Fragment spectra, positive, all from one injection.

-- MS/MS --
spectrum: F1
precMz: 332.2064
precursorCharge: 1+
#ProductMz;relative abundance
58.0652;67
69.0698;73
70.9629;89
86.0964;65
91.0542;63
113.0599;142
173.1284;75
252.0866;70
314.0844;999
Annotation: Best ion formula, uncertain: C16H30NO6+. This spectrum alone may not be enough to confirm it. Eluted at 5.1 min.

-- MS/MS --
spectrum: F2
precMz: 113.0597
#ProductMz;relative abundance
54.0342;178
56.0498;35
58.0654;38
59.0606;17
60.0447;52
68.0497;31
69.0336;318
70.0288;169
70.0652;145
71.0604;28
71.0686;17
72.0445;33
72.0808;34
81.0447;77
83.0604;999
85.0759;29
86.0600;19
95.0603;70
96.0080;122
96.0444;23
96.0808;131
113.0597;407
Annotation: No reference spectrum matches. Formula: undetermined. By mass alone: 83.0604 C4H7N2+, 81.0447 C4H5N2+, 70.0288 C3H4NO+, 69.0336 C4H5O+, 54.0342 C3H4N+. Eluted at 5.1 min.

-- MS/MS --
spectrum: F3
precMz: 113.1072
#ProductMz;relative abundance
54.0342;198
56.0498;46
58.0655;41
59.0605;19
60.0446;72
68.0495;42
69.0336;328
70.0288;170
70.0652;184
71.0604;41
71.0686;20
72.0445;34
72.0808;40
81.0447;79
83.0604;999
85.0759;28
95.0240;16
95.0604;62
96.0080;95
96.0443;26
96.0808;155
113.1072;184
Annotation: Likely formula C6H12N2 ([M+H]+, ion C6H13N2+). (p = 0.88). Eluted at 5.1 min.
Fragment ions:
- m/z 54.0342 C3H4N+ (loss of C3H9N)
- m/z 56.0498 C3H6N+ (loss of C3H7N)
- m/z 58.0655 C3H8N+ (loss of C3H5N)
- m/z 68.0495 C4H6N+ (loss of C2H7N)
- m/z 70.0652 C4H8N+ (loss of C2H5N)
- m/z 71.0604 C3H7N2+ (loss of C3H6)
- m/z 72.0808 C4H10N+ (loss of C2H3N)
- m/z 83.0604 C4H7N2+ (loss of C2H6)
- m/z 96.0808 C6H10N+ (loss of NH3)
- m/z 113.1072 C6H13N2+ precursor

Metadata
Organism: Mus musculus
MS platform: Q Exactive
This injection: time: 12 days post infection; method: reverse phase C8, positive ESI, Q Exactive Plus, ddMS2; treatment: uninfected control; material: colon contents
Study: Mice GIMap Large-Intestine Positive
